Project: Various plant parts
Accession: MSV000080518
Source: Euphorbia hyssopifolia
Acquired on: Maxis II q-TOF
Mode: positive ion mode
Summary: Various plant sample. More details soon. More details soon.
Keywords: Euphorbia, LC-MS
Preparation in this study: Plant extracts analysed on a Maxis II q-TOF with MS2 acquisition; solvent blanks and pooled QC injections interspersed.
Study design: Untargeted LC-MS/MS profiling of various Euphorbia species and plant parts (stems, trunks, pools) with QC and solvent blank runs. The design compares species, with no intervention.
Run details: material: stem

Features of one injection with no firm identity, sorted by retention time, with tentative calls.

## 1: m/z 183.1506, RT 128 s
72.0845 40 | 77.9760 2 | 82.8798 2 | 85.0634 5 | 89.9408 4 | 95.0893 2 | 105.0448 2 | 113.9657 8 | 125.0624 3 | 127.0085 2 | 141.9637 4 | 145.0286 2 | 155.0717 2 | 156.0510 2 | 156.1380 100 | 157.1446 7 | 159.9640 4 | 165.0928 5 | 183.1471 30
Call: Likely formula C10H18N2O ([M+H]+, ion C10H19N2O+). A better scan would help confirm this. Confidence 0.92.
Possible structures (probability): N-(1-cyano-2-methylpropyl)-3-methylbutanamide, CC(C)CC(=O)NC(C#N)C(C)C as [M+H]+ (0.07); Valrocemide, CCCC(CCC)C(=O)NCC(N)=O as [M+H-H2O]+ (0.04); N-(1-cyano-2-methylpropyl)-2,2-dimethylpropanamide, CC(C)C(C#N)NC(=O)C(C)(C)C as [M+H]+ (0.03); none of these (0.86)
Peaks: 156.1380: C9H18NO+ (HCN lost); 183.1471: precursor

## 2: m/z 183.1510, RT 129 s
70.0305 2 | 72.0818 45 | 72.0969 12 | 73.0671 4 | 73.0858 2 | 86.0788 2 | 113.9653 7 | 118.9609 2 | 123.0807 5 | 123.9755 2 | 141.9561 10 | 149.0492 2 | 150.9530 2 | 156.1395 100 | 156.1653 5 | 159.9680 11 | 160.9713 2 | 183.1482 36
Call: Composition C10H19N2O+; not identified further. A better scan would help confirm this.

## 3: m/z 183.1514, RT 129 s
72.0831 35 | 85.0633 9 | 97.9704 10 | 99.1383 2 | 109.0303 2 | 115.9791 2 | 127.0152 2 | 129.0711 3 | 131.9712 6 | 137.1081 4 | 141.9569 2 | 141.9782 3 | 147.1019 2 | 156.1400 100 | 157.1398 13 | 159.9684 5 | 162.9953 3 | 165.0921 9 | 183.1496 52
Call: Composition C10H19N2O+; not identified further. A better scan would help confirm this. Much of the strong signal is not assigned to this ion.

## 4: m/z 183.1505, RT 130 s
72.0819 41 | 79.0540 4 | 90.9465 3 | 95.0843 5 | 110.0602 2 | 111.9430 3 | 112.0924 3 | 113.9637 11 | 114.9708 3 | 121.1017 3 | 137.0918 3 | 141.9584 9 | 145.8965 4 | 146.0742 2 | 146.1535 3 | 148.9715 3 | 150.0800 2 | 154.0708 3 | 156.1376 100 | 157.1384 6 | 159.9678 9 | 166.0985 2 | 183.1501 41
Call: Likely formula C10H18N2O ([M+H]+, ion C10H19N2O+). A better scan would help confirm this. Confidence 0.92.
Possible structures (probability): N-(1-cyano-2-methylpropyl)-3-methylbutanamide, CC(C)CC(=O)NC(C#N)C(C)C as [M+H]+ (0.07); Valrocemide, CCCC(CCC)C(=O)NCC(N)=O as [M+H-H2O]+ (0.04); N-(1-cyano-2-methylpropyl)-2,2-dimethylpropanamide, CC(C)C(C#N)NC(=O)C(C)(C)C as [M+H]+ (0.03); none of these (0.86)
Peaks: 156.1376: C9H18NO+ (HCN lost); 183.1501: precursor

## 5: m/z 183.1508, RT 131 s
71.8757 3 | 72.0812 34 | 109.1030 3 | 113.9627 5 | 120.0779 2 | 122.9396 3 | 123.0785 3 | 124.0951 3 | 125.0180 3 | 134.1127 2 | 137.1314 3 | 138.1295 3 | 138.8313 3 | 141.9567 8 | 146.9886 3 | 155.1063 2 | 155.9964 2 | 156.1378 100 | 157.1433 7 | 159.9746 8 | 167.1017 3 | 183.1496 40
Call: Likely formula C10H18N2O ([M+H]+, ion C10H19N2O+). A better scan would help confirm this. Confidence 0.92.
Possible structures (probability): N-(1-cyano-2-methylpropyl)-3-methylbutanamide, CC(C)CC(=O)NC(C#N)C(C)C as [M+H]+ (0.07); Valrocemide, CCCC(CCC)C(=O)NCC(N)=O as [M+H-H2O]+ (0.04); N-(1-cyano-2-methylpropyl)-2,2-dimethylpropanamide, CC(C)C(C#N)NC(=O)C(C)(C)C as [M+H]+ (0.03); none of these (0.86)
Peaks: 72.0812: C4H10N+; 156.1378: C9H18NO+ (HCN lost); 183.1496: precursor

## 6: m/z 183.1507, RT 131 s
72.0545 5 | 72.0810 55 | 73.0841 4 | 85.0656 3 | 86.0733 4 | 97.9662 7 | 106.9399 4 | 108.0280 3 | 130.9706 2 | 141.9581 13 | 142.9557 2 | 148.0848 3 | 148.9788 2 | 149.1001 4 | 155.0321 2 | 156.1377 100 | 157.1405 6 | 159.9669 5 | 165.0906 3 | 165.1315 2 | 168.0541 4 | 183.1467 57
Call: Candidate ion formulas, none certain: C10H19N2O+ (36% of fragment height). Mass differences fit HCN to 156.1377. By mass alone: 72.0810 C4H10N+.

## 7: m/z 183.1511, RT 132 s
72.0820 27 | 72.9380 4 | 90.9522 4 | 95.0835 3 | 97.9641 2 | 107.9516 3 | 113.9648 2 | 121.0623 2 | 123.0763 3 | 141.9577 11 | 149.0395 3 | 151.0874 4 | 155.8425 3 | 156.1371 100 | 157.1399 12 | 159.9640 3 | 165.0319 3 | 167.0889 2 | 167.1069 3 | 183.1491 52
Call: Composition C10H19N2O+; not identified further. A better scan would help confirm this.

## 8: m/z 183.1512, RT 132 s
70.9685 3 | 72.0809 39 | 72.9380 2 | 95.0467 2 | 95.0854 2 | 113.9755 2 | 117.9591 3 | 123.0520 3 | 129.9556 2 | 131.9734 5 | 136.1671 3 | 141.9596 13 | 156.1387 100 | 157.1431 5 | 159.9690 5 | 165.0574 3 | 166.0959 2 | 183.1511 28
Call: Likely formula C10H18N2O ([M+H]+, ion C10H19N2O+). A better scan would help confirm this. Confidence 0.92.
Possible structures (probability): N-(1-cyano-2-methylpropyl)-3-methylbutanamide, CC(C)CC(=O)NC(C#N)C(C)C as [M+H]+ (0.07); Valrocemide, CCCC(CCC)C(=O)NCC(N)=O as [M+H-H2O]+ (0.04); N-(1-cyano-2-methylpropyl)-2,2-dimethylpropanamide, CC(C)C(C#N)NC(=O)C(C)(C)C as [M+H]+ (0.03); none of these (0.86)
Peaks: 72.0809: C4H10N+; 156.1387: C9H18NO+ (HCN lost); 183.1511: precursor

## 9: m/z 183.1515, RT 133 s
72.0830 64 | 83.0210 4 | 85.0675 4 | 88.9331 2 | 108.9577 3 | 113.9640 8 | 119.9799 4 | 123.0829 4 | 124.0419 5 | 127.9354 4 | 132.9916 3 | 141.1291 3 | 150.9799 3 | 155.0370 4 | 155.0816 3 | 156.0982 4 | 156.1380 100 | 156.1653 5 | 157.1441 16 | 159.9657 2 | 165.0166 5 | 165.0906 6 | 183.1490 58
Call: Likely formula C10H18N2O ([M+H]+, ion C10H19N2O+). A better scan would help confirm this. Confidence 0.80.
Peaks: 156.1380: C9H18NO+ (HCN lost); 183.1490: precursor

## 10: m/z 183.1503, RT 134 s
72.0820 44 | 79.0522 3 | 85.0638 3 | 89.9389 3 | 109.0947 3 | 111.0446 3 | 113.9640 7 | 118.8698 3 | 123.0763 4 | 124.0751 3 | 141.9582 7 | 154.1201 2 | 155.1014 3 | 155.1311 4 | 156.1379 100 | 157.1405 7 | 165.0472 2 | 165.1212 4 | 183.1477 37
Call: Likely formula C10H18N2O ([M+H]+, ion C10H19N2O+). A better scan would help confirm this. Confidence 0.92.
Possible structures (probability): N-(1-cyano-2-methylpropyl)-3-methylbutanamide, CC(C)CC(=O)NC(C#N)C(C)C as [M+H]+ (0.07); Valrocemide, CCCC(CCC)C(=O)NCC(N)=O as [M+H-H2O]+ (0.04); N-(1-cyano-2-methylpropyl)-2,2-dimethylpropanamide, CC(C)C(C#N)NC(=O)C(C)(C)C as [M+H]+ (0.03); none of these (0.86)
Peaks: 156.1379: C9H18NO+ (HCN lost); 183.1477: precursor

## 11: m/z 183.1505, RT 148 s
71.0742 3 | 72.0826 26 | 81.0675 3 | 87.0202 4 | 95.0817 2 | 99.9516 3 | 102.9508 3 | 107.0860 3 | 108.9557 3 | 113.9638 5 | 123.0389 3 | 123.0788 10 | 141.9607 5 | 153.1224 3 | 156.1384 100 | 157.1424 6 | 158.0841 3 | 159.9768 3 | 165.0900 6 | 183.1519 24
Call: Likely formula C10H18N2O ([M+H]+, ion C10H19N2O+). A better scan would help confirm this. Confidence 0.92.
Possible structures (probability): N-(1-cyano-2-methylpropyl)-3-methylbutanamide, CC(C)CC(=O)NC(C#N)C(C)C as [M+H]+ (0.07); Valrocemide, CCCC(CCC)C(=O)NCC(N)=O as [M+H-H2O]+ (0.04); N-(1-cyano-2-methylpropyl)-2,2-dimethylpropanamide, CC(C)C(C#N)NC(=O)C(C)(C)C as [M+H]+ (0.03); none of these (0.86)
Peaks: 156.1384: C9H18NO+ (HCN lost)

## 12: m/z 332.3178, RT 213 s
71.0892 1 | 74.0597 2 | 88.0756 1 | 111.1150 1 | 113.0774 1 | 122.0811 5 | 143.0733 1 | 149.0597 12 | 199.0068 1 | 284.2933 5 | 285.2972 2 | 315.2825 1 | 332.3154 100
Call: Ion formula probably C19H42NO3+.

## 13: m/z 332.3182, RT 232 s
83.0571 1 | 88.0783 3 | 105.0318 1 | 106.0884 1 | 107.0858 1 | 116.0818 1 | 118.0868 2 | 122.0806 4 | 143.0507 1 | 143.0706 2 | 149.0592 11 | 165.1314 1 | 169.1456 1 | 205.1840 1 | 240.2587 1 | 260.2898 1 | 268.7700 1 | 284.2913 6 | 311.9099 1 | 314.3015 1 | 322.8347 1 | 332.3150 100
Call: By mass alone: 122.0806 C4H12NO3+, 118.0868 C5H12NO2+, 107.0858 C8H11+.

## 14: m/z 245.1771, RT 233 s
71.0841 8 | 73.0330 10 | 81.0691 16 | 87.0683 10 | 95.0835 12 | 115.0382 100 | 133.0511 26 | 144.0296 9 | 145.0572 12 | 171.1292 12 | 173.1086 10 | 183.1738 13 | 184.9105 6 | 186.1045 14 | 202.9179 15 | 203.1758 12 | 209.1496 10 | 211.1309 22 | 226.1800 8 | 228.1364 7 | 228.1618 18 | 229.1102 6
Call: Ion formula probably C13H25O4+. A better scan would help confirm this.

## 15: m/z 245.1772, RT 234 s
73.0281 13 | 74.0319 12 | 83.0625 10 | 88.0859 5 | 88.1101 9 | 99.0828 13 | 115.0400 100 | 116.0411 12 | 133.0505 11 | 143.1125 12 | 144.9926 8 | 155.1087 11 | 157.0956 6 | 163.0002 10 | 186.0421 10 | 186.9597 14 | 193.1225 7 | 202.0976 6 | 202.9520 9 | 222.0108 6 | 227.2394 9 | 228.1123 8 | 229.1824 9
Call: Ion formula probably C13H25O4+. A better scan would help confirm this.

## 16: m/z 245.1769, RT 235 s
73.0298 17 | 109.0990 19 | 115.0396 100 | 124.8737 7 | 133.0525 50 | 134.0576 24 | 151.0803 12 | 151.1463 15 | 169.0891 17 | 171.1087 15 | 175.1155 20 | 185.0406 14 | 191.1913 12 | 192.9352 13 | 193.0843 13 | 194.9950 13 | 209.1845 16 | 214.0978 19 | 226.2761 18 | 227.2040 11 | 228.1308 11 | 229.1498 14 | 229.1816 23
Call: Ion formula probably C13H25O4+. Much of the strong signal is not assigned to this ion.
